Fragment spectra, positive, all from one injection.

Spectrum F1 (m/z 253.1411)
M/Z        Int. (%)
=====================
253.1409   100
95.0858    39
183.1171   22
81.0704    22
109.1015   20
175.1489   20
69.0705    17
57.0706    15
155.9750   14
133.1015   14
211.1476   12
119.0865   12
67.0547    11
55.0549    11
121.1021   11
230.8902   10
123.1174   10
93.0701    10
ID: Small ions: 109.1015 C8H13+, 95.0858 C7H11+, 81.0704 C6H9+, 69.0705 C5H9+, 67.0547 C5H7+, 57.0706 C4H9+, 55.0549 C4H7+. No confident formula. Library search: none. RT 292 s.

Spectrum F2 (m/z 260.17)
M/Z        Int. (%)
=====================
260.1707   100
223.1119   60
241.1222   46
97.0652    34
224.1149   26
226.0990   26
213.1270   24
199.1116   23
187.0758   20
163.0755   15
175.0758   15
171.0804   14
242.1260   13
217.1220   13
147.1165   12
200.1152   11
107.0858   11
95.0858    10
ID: Small ions: 97.0652 C6H9O+, 95.0858 C7H11+. No confident formula. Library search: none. RT 289 s.

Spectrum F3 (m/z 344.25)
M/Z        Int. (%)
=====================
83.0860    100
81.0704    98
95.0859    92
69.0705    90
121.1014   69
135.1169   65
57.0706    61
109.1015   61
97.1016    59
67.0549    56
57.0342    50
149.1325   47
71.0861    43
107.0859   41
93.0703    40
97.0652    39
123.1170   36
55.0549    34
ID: Small ions: 109.1015 C8H13+, 107.0859 C8H11+, 97.1016 C7H13+, 97.0652 C6H9O+, 95.0859 C7H11+, 93.0703 C7H9+, 83.0860 C6H11+, 81.0704 C6H9+, 71.0861 C5H11+, 69.0705 C5H9+, 67.0549 C5H7+, 57.0706 C4H9+, 57.0342 C3H5O+, 55.0549 C4H7+. No confident formula. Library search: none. RT 290 s.

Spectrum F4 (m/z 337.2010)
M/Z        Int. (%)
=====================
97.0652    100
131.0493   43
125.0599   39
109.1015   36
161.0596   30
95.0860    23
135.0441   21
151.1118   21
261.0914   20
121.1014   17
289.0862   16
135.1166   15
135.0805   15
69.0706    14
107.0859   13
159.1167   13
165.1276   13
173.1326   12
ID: Small ions: 173.1326 C13H17+, 125.0599 C7H9O2+, 109.1015 C8H13+, 107.0859 C8H11+, 97.0652 C6H9O+, 95.0860 C7H11+, 69.0706 C5H9+. No confident formula. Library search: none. RT 287 s.

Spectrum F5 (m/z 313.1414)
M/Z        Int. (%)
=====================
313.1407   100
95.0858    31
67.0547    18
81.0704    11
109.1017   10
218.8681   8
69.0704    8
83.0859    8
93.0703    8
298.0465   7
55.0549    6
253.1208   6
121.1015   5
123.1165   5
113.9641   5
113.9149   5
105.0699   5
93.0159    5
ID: Small ions: 109.1017 C8H13+, 105.0699 C8H9+, 95.0858 C7H11+, 93.0703 C7H9+, 83.0859 C6H11+, 81.0704 C6H9+, 69.0704 C5H9+, 67.0547 C5H7+, 55.0549 C4H7+. No confident formula. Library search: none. RT 286 s.

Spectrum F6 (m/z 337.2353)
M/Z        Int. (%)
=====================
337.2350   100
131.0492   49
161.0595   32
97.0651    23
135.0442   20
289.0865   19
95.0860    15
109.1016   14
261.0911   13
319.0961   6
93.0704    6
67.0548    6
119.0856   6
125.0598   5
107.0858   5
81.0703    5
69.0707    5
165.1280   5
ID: Small ions: 119.0856 C9H11+, 109.1016 C8H13+, 107.0858 C8H11+, 97.0651 C6H9O+, 95.0860 C7H11+, 93.0704 C7H9+, 81.0703 C6H9+, 69.0707 C5H9+, 67.0548 C5H7+. No confident formula. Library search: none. RT 292 s.

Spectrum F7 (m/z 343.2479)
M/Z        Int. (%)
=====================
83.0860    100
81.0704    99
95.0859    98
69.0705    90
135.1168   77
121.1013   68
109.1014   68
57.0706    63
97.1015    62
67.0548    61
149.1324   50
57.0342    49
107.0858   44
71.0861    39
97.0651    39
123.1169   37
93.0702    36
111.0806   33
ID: Small ions: 111.0806 C7H11O+, 109.1014 C8H13+, 107.0858 C8H11+, 97.1015 C7H13+, 97.0651 C6H9O+, 95.0859 C7H11+, 93.0702 C7H9+, 83.0860 C6H11+, 81.0704 C6H9+, 71.0861 C5H11+, 69.0705 C5H9+, 67.0548 C5H7+, 57.0706 C4H9+, 57.0342 C3H5O+. No confident formula. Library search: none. RT 290 s.

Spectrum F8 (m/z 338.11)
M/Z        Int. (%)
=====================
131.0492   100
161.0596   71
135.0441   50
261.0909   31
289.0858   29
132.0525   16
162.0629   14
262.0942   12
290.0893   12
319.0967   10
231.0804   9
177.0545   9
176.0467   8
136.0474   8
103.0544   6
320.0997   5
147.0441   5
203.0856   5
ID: [M+H-H2O]+ of C20H18O6; best candidate, uncertain: Hinokinin, O=C1OCC(Cc2ccc3c(c2)OCO3)C1Cc1ccc2c(c1)OCO2. The selected precursor is its M+1 isotope peak. (p = 0.52). RT 286 s.

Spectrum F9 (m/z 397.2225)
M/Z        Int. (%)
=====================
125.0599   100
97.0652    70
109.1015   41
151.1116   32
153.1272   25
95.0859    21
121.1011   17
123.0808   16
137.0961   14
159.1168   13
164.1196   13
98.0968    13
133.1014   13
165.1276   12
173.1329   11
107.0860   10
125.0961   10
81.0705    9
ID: Small ions: 173.1329 C13H17+, 125.0599 C7H9O2+, 123.0808 C8H11O+, 109.1015 C8H13+, 107.0860 C8H11+, 98.0968 C6H12N+, 97.0652 C6H9O+, 95.0859 C7H11+, 81.0705 C6H9+. No confident formula. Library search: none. RT 287 s.

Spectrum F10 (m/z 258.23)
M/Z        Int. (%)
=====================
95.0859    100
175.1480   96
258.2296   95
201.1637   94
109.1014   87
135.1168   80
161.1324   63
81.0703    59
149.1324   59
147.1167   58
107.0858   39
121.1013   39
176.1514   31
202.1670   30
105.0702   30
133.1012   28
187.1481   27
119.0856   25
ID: Composition C19H29+; not identified further. The selected precursor is its M+1 isotope peak. (p = 0.97). RT 283 s.

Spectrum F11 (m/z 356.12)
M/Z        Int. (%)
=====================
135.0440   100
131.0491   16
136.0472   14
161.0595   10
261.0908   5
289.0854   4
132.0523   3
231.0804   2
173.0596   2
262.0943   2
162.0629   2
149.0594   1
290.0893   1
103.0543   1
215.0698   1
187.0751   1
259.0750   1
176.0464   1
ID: [M+H]+ of C20H18O6; best candidate, uncertain: Hinokinin, O=C1OCC(Cc2ccc3c(c2)OCO3)C1Cc1ccc2c(c1)OCO2. The selected precursor is its M+1 isotope peak. (p = 0.58). RT 284 s.

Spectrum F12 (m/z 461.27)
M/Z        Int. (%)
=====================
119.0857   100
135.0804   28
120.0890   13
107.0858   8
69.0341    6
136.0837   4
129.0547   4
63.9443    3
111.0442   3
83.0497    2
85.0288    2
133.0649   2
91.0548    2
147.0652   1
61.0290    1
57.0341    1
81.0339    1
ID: Small ions: 119.0857 C9H11+, 107.0858 C8H11+, 69.0341 C4H5O+. No confident formula. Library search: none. RT 292 s.

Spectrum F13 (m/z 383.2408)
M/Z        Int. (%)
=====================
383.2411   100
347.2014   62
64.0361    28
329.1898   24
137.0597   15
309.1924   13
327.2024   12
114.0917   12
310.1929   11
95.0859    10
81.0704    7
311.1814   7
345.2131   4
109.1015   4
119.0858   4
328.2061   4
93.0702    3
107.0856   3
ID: Small ions: 119.0858 C9H11+, 114.0917 C6H12NO+, 109.1015 C8H13+, 107.0856 C8H11+, 95.0859 C7H11+, 93.0702 C7H9+, 81.0704 C6H9+. No confident formula. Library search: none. RT 291 s.

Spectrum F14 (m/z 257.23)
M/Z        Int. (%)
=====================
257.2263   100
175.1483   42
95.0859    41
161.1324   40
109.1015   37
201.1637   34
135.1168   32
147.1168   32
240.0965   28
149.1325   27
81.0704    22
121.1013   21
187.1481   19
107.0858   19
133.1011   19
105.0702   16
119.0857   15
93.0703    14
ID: No confident formula. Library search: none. RT 288 s.

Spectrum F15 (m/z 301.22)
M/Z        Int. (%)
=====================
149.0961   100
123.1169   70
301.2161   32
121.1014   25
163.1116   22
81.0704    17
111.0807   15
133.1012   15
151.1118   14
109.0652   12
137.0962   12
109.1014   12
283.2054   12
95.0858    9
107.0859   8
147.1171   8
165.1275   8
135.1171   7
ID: Small ions: 111.0807 C7H11O+, 109.1014 C8H13+, 95.0858 C7H11+, 81.0704 C6H9+. No confident formula. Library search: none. RT 284 s.

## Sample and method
Sample origin: Euphorbiaceae
MS platform: Q-Exactive Plus
Preparation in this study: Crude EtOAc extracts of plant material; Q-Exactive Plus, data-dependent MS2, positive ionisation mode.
Material: plant crude extract
Extract: ethyl acetate
Setting: New Caledonia
Method: Q-Exactive Plus, ddMS2, positive mode
Project: New Caledonian Euphorbiaceae part1
MassIVE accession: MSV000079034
